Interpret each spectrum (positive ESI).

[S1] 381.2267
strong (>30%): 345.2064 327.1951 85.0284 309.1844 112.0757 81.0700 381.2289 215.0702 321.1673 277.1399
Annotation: Losses from the precursor: 2 H2O to 345.2064, 3 H2O to 327.1951. Fragments with one fitting formula: 85.0284 C4H5O2+, 81.0700 C6H9+. Retention time: 4.4 min.

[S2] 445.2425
strong (>30%): 81.0700 [C6H9+] 95.0855 [C7H11+] 121.1010 [C9H13+] 251.2004 [C16H27O2+] 83.0856 [C6H11+] 109.1012 [C8H13+] 135.1167 [C10H15+] 107.0855 [C8H11+] 67.0545 [C5H7+] 93.0699 [C7H9+]
Annotation: Ion formula C22H37O9+; adduct and structure open. A better scan would help confirm this. Retention time: 4.4 min.

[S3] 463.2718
strong (>30%): 269.2266 [C20H29+] 81.0700 [C6H9+] 95.0855 [C7H11+] 463.2708 [C26H39O7+ precursor] 251.2008 [C16H27O2+] 109.1012 [C8H13+] 159.1170 [C12H15+] 121.1012 [C9H13+] 107.0855 [C8H11+] 93.0699 [C7H9+]
Annotation: Tentative composition C26H39O7+. Retention time: 4.4 min.

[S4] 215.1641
strong (>30%): 81.0700 [C6H9+] 137.1325 [C10H17+ (loss of C2H6O3)] 95.0855 [C7H11+] 155.1429 [C10H19O+ (loss of C2H4O2)] 119.0855 [C9H11+ (loss of C3H12O3)]
medium (5-30%): 72.0810 67.0546 [C5H7+] 69.0701 [C5H9+] 161.1322 [C12H17+ (loss of 3 H2O)] 133.1013 [C10H13+ (loss of C2H10O3)]
Annotation: Ion C12H23O3+, likely [M+H]+ of C12H22O3; structure open. Retention time: 4.4 min.

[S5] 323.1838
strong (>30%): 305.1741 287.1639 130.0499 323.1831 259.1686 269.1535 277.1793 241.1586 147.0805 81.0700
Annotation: Losses from the precursor: H2O to 305.1741, 2 H2O to 287.1639, 3 H2O to 269.1535, CH2O2 + H2O to 259.1686. Fragments with one fitting formula: 130.0499 C5H8NO3+, 81.0700 C6H9+. Retention time: 4.4 min.

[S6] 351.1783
strong (>30%): 351.1776 [C17H28NaO6+ precursor]
medium (5-30%): 85.0285 [C4H5O2+] 95.0855 [C7H11+] 81.0700 [C6H9+] 107.0854 [C8H11+] 333.2062 305.1737 [C16H26NaO4+ (loss of CH2O2)] 109.1012 [C8H13+] 105.0698 [C8H9+] 191.1062 [C12H15O2+]
Annotation: Tentative composition C17H28NaO6+. This ion alone may not settle the call. Retention time: 4.5 min.

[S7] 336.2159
strong (>30%): 85.0285 [C4H5O2+] 114.0662 130.0498 [C5H8NO3+] 175.1117 [C12H15O+]
medium (5-30%): 193.1222 [C12H17O2+] 93.0698 [C7H9+] 277.1431 [C16H21O4+ (loss of C3H9N)] 81.0700 [C6H9+] 107.0855 [C8H11+] 105.0697 [C8H9+]
Annotation: Ion formula C19H30NO4+; adduct and structure open. A better scan would help confirm this. Retention time: 4.5 min.

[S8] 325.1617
strong (>30%): 325.1620 [C15H26NaO6+ precursor] 289.1794
medium (5-30%): 271.1688 81.0700 [C6H9+] 225.1638 261.1844 307.1891 145.1012 [C11H13+] 95.0855 [C7H11+] 133.1010 [C10H13+]
Annotation: Ion C15H26NaO6+, likely [M+Na]+ of C15H26O6; structure open. This ion alone may not settle the call. Retention time: 4.6 min.

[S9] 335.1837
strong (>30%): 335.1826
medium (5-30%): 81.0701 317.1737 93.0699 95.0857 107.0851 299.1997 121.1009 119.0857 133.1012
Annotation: Losses from the precursor: H2O to 317.1737. Candidate ion formulas, none certain: C19H27O5+ 0.86. Under C19H27O5+: assigned ions: 317.1737 C19H25O4+, 133.1012 C10H13+, 121.1009 C9H13+, 119.0857 C9H11+, 107.0851 C8H11+, 95.0857 C7H11+, 93.0699 C7H9+, 81.0701 C6H9+. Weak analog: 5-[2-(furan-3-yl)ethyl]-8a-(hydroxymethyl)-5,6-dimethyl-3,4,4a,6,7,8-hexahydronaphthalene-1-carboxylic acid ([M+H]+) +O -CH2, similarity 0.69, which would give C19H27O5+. Retention time: 4.6 min.

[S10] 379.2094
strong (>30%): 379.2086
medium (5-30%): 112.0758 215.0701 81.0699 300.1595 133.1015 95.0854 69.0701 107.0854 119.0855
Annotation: Fragments with one fitting formula: 133.1015 C10H13+, 119.0855 C9H11+, 112.0758 C6H10NO+, 107.0854 C8H11+, 95.0854 C7H11+, 81.0699 C6H9+, 69.0701 C5H9+. Retention time: 4.6 min.

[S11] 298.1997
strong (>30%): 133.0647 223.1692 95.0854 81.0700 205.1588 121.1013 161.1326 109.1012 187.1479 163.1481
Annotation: Candidate ion formulas, none certain: C16H28NO4+ 0.68. The first would be C16H27NO4 as [M+H]+. Under C16H28NO4+: main product ions: 223.1692 C14H23O2+, 205.1588 C14H21O+, 187.1479 C14H19+, 163.1481 C12H19+, 161.1326 C12H17+, 133.0647 C9H9O+, 121.1013 C9H13+, 109.1012 C8H13+, 95.0854 C7H11+, 81.0700 C6H9+. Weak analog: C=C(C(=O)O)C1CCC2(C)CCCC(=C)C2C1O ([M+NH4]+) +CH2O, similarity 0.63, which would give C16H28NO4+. Retention time: 4.6 min.

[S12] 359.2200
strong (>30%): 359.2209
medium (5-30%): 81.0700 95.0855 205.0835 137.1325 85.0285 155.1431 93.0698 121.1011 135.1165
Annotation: Fragments with one fitting formula: 155.1431 C10H19O+, 137.1325 C10H17+, 135.1165 C10H15+, 121.1011 C9H13+, 95.0855 C7H11+, 93.0698 C7H9+, 85.0285 C4H5O2+, 81.0700 C6H9+. Retention time: 4.7 min.

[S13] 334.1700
strong (>30%): 299.2356 118.0321 [C4H8NOS+] 146.0273 [C5H8NO2S+] 153.1274 [C10H17O+] 76.0217 [C2H6NS+] 81.0700 [C6H9+] 69.0701 [C5H9+] 228.1413 [C12H22NOS+] 135.1165 [C10H15+] 95.0856 [C7H11+]
Annotation: Ion C15H28NO5S+, likely [M+H]+ of C15H27NO5S; structure open. A better scan would help confirm this. Retention time: 4.7 min.
Ranked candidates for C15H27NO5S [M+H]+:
  CCCCCCCC(CC(=O)O)SCC(NC(C)=O)C(=O)O (in silico), p=0.09
  CCCCCCCC(O)CC(=O)SCC(NC(C)=O)C(=O)O (in silico), p=0.03
  not listed, p=0.88

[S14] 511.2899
strong (>30%): 299.2361 [C21H31O+] 335.2192 281.2258 [C21H29+]
medium (5-30%): 317.2471 [C21H33O2+] 76.0395 114.0661 135.1168 [C10H15+] 95.0855 [C7H11+] 271.2418 [C20H31+] 300.2391
Annotation: Ion C27H43O9+, likely [M+H]+ of C27H42O9; structure open. Retention time: 4.7 min.

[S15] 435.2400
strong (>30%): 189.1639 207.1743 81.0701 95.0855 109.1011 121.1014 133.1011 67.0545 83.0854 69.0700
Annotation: Fragments with one fitting formula: 133.1011 C10H13+, 121.1014 C9H13+, 109.1011 C8H13+, 95.0855 C7H11+, 83.0854 C6H11+, 81.0701 C6H9+, 69.0700 C5H9+, 67.0545 C5H7+. Retention time: 4.7 min.

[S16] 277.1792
strong (>30%): 259.1714 163.1482 [C12H19+] 181.1588 [C12H21O+ (loss of C5H4O2)] 81.0700 [C6H9+] 93.0698 [C7H9+] 107.0855 [C8H11+] 121.1011 [C9H13+] 83.0856 [C6H11+] 95.0855 [C7H11+] 61.0110
Annotation: Tentative composition C17H25O3+. Retention time: 4.7 min.

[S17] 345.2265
strong (>30%): 77.0058 94.0320 291.1948 [C18H27O3+ (loss of 3 H2O)] 93.0700 [C7H9+] 107.0855 [C8H11+] 121.1012 [C9H13+] 81.0700 [C6H9+] 95.0855 [C7H11+] 163.1479 [C12H19+] 139.1118 [C9H15O+]
Annotation: Ion C18H33O6+, likely [M+H]+ of C18H32O6; structure open. Retention time: 4.7 min.

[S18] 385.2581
strong (>30%): 331.2258 [C21H31O3+ (loss of 3 H2O)] 85.0285 [C4H5O2+] 349.2381 [C21H33O4+ (loss of 2 H2O)] 81.0700 [C6H9+] 313.2154 [C21H29O2+ (loss of H8O4)] 114.0662 95.0855 [C7H11+] 121.1012 [C9H13+] 163.1480 [C12H19+] 133.1010 [C10H13+]
Annotation: Ion C21H37O6+, likely [M+H]+ of C21H36O6; structure open. Retention time: 4.7 min.

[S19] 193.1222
strong (>30%): 135.0440 [C8H7O2+ (loss of C4H10)] 133.1012 [C10H13+ (loss of C2H4O2)] 105.0698 [C8H9+ (loss of C4H8O2)] 153.0658 147.1171 [C11H15+ (loss of CH2O2)]
medium (5-30%): 58.0657 91.0542 [C7H7+] 119.0854 [C9H11+ (loss of C3H6O2)] 193.1217 [C12H17O2+ precursor] 175.1113 [C12H15O+ (loss of H2O)]
Annotation: Likely Jasmonic acid, CCC=CCC1C(=O)CCC1CC(=O)O or a close isomer (C12H18O3, [M+H-H2O]+). Retention time: 4.8 min.
Ranked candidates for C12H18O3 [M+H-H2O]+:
  Jasmonic acid, CCC=CCC1C(=O)CCC1CC(=O)O, p=0.24
  not listed, p=0.76

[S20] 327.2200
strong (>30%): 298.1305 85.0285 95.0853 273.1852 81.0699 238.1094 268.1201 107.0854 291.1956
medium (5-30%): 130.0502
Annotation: Fragments with one fitting formula: 107.0854 C8H11+, 95.0853 C7H11+, 85.0285 C4H5O2+, 81.0699 C6H9+. Retention time: 4.8 min.

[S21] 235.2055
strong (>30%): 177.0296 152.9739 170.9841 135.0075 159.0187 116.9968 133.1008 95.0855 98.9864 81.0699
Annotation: Ion formula C16H27O+; adduct and structure open. This ion alone may not settle the call. Some main peaks are unassigned, so the spectrum may be mixed. Retention time: 4.9 min.

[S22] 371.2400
strong (>30%): 317.2106 [C20H29O3+ (loss of 3 H2O)] 81.0700 [C6H9+] 133.1010 [C10H13+] 335.2207 [C20H31O4+ (loss of 2 H2O)] 107.0853 [C8H11+] 299.1993 [C20H27O2+ (loss of H8O4)] 95.0856 [C7H11+] 119.0853 [C9H11+] 93.0699 [C7H9+] 69.0701 [C5H9+]
Annotation: Ion C20H35O6+, likely [M+H]+ of C20H34O6; structure open. Retention time: 4.9 min.

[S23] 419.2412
strong (>30%): 419.2426 [C22H36NaO6+ precursor]
medium (5-30%): 95.0856 [C7H11+] 81.0700 [C6H9+] 109.1015 [C8H13+]
weak (<5%): 93.0700 [C7H9+] 107.0856 [C8H11+] 133.1015 [C10H13+] 114.0663 121.1015 [C9H13+] 149.0965 [C10H13O+]
Annotation: Tentative composition C22H36NaO6+. This ion alone may not settle the call. Retention time: 4.9 min.

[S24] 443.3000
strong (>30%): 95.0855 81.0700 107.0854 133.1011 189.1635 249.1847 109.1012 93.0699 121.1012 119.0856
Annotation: Candidate ion formulas, none certain: C24H43O7+ 0.80. The first would be C24H42O7 as [M+H]+. Under C24H43O7+: peaks explained: 249.1847 C16H25O2+, 189.1635 C14H21+, 133.1011 C10H13+, 121.1012 C9H13+, 119.0856 C9H11+, 109.1012 C8H13+, 107.0854 C8H11+, 95.0855 C7H11+, 93.0699 C7H9+, 81.0700 C6H9+. Retention time: 4.9 min.

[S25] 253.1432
strong (>30%): 193.1223 [C12H17O2+ (loss of C2H4O2)]
medium (5-30%): 81.0701 [C6H9+] 188.0707 211.1079 95.0857 [C7H11+] 151.0753 [C9H11O2+] 119.0853 [C9H11+] 133.1014 [C10H13+] 235.1696 81.0336 [C5H5O+]
Annotation: Ion C14H21O4+, likely [M+H]+ of C14H20O4; structure open. Retention time: 5.0 min.

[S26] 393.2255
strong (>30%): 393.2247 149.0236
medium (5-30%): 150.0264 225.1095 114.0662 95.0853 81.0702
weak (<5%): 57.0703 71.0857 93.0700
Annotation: Fragments with one fitting formula: 95.0853 C7H11+, 93.0700 C7H9+, 81.0702 C6H9+, 71.0857 C5H11+, 57.0703 C4H9+. Retention time: 5.0 min.

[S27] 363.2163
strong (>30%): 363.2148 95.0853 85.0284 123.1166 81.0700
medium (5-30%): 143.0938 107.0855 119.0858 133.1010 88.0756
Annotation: Fragments with one fitting formula: 133.1010 C10H13+, 123.1166 C9H15+, 119.0858 C9H11+, 107.0855 C8H11+, 95.0853 C7H11+, 88.0756 C4H10NO+, 85.0284 C4H5O2+, 81.0700 C6H9+. Retention time: 5.0 min.

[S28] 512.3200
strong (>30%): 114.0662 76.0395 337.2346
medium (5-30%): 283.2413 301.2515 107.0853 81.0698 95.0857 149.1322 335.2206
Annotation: Ion formula C27H46NO8+; adduct and structure open. A better scan would help confirm this. Retention time: 5.0 min.

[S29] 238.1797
strong (>30%): 238.1794 [C14H24NO2+ precursor] 177.0297 154.9708 95.0856 [C7H11+] 220.0958 172.9823 135.0081 81.0704 [C6H9+]
medium (5-30%): 193.1593 [C13H21O+ (loss of CH3NO)] 70.0657
Annotation: Tentative composition C14H24NO2+. Retention time: 5.0 min.

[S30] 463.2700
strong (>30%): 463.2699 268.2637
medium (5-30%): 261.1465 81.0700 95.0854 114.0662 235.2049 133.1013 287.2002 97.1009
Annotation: Fragments with one fitting formula: 133.1013 C10H13+, 97.1009 C7H13+, 95.0854 C7H11+, 81.0700 C6H9+. Retention time: 5.1 min.

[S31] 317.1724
strong (>30%): 317.1719 [C17H26NaO4+ precursor]
medium (5-30%): 95.0854 [C7H11+] 81.0700 [C6H9+] 109.1011 [C8H13+] 69.0702 [C5H9+] 57.0703 [C4H9+] 93.0701 [C7H9+] 133.1011 [C10H13+] 83.0855 [C6H11+] 115.0753 [C6H11O2+]
Annotation: Ion C17H26NaO4+, likely [M+Na]+ of C17H26O4; structure open. Retention time: 5.1 min.
Ranked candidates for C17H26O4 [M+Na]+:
  Embelin, CCCCCCCCCCCC1=C(O)C(=O)C=C(O)C1=O, p=0.18
  not listed, p=0.82

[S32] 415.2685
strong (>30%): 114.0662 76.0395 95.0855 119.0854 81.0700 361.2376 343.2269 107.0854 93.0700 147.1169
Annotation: Losses from the precursor: 3 H2O to 361.2376. Fragments with one fitting formula: 147.1169 C11H15+, 119.0854 C9H11+, 114.0662 C4H8N3O+, 107.0854 C8H11+, 95.0855 C7H11+, 93.0700 C7H9+, 81.0700 C6H9+, 76.0395 C2H6NO2+. Retention time: 5.1 min.

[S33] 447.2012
strong (>30%): 133.0647 [C9H9O+]
medium (5-30%): 197.0809 [C10H13O4+] 114.0665
weak (<5%): 95.0856 [C7H11+] 107.0855 121.1007 145.0718 297.1321 133.1004 109.1008
Annotation: Tentative composition C24H31O8+. Retention time: 5.2 min.

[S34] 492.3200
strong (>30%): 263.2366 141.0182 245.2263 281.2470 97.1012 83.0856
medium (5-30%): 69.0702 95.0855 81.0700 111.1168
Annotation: Fragments with one fitting formula: 111.1168 C8H15+, 97.1012 C7H13+, 95.0855 C7H11+, 83.0856 C6H11+, 81.0700 C6H9+, 69.0702 C5H9+. Retention time: 5.2 min.

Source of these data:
Sample origin: Homo sapiens
MS platform: Q Exactive
Preparation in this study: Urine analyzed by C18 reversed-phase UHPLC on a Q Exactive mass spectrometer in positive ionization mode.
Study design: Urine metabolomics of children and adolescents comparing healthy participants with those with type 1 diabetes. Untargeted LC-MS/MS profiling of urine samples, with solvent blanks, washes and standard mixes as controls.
Method: C18 RP-UHPLC positive mode, Q Exactive
Material: urine
Clinical group: type 1 diabetes
Dataset: SEED Grants - - Urine
Tags: GNPS, Urine, SEED Grants, Metabolomics
